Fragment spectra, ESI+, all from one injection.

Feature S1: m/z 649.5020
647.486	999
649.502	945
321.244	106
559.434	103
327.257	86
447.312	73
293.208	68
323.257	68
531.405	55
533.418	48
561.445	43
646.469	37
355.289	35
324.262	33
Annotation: Best ion formula, uncertain: C37H70NaO7+. Another ion of the same compound would help confirm this. Elutes at 664 s.

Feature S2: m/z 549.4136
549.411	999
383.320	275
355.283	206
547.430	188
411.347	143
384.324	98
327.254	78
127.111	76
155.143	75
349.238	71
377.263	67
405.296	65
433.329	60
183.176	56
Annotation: Composition C31H58NaO6+; not identified further. This scan alone may not settle the call. Elutes at 667 s.

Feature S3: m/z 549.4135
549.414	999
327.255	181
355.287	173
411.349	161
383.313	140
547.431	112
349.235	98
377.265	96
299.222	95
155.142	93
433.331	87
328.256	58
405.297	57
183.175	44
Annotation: Composition C31H58NaO6+; not identified further. Elutes at 668 s.

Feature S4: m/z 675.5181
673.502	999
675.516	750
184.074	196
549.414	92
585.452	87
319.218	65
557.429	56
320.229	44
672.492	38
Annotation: Best ion formula, uncertain: C39H72NaO7+. Another ion of the same compound would help confirm this. Elutes at 669 s.

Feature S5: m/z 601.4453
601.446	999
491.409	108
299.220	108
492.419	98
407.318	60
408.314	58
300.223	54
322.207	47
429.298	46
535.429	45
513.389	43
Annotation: Best ion formula, uncertain: C35H62NaO6+. Elutes at 678 s.
Annotated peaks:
m/z 601.446 C35H62NaO6+ precursor
m/z 492.419 C31H56O4+•
m/z 429.298 C25H42NaO4+
m/z 299.220 C15H32NaO4+

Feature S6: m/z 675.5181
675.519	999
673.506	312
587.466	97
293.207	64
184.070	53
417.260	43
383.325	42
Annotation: Best ion formula, uncertain: C39H72NaO7+. This scan alone may not settle the call. Elutes at 683 s.

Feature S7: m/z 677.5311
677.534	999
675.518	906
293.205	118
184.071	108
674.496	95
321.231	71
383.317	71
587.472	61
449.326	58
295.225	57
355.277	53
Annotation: Best ion formula, uncertain: C39H74NaO7+. Elutes at 691 s.

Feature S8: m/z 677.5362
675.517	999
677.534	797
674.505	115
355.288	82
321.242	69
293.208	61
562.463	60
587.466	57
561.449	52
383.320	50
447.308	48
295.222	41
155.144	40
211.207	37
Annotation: Best ion formula, uncertain: C39H74NaO7+. Elutes at 691 s.

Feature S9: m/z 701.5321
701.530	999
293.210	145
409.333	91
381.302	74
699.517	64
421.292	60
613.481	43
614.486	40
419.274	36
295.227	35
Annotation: Best ion formula, uncertain: C41H74NaO7+. Elutes at 697 s.
Annotated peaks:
m/z 701.530 C41H74NaO7+ precursor
m/z 613.481 C37H66NaO5+
m/z 421.292 C23H42NaO5+
m/z 409.333 C25H45O4+
m/z 381.302 C23H41O4+
m/z 295.227 C18H31O3+
m/z 293.210 C16H30NaO3+

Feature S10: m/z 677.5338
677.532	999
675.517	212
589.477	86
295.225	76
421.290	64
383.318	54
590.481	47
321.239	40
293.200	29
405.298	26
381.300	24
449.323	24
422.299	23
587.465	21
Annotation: Best ion formula, uncertain: C39H74NaO7+. Another ion of the same compound would help confirm this. Elutes at 698 s.

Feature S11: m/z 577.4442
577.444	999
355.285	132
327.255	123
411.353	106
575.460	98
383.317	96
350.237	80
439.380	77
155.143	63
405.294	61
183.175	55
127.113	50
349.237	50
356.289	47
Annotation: C33H62NaO6+; most likely C33H62O6 as [M+Na]+. No structure assigned. Elutes at 698 s.

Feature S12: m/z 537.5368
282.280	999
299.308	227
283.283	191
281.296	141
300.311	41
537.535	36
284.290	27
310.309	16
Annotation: [M+H]+ of C34H68N2O2; a weak lead is N-[2-(hexadecanoylamino)ethyl]hexadecanamide, CCCCCCCCCCCCCCCC(=O)NCCNC(=O)CCCCCCCCCCCCCCC or something close to it. Class: Fatty Acyls. This scan alone may not settle the call. Confidence 0.66. Elutes at 716 s.
Structure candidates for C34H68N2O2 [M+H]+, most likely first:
66% N-[2-(hexadecanoylamino)ethyl]hexadecanamide, CCCCCCCCCCCCCCCC(=O)NCCNC(=O)CCCCCCCCCCCCCCC
34% something else
Annotated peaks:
m/z 537.535 C34H69N2O2+ precursor
m/z 282.280 C18H36NO+
m/z 281.296 C18H37N2+

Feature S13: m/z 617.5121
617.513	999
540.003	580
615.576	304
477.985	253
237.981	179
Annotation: Reads as inorganic or metal-containing ion. Confidence 0.65. Elutes at 757 s.

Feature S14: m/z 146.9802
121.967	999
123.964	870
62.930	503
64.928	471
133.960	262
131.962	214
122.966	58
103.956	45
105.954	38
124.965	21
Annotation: Reads as inorganic or metal-containing ion. Confidence 0.80. Elutes at 787 s.

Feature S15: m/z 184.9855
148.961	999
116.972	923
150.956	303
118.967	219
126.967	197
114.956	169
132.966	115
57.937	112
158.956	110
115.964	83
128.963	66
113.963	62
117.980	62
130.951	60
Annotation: Reads as inorganic or metal-containing ion. Confidence 0.80. Elutes at 794 s.

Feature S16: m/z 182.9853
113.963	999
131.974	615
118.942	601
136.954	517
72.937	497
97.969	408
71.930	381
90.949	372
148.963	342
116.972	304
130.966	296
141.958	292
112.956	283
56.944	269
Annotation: Reads as inorganic or metal-containing ion. Confidence 0.80. Elutes at 801 s.

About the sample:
Source given for the study: food metagenome
MS platform: maXis
Material: food and beverage
Method: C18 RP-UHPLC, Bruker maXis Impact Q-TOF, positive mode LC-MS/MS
Extract: ethanol
Data set: Global Foodomics dataset 3500
Tags: food
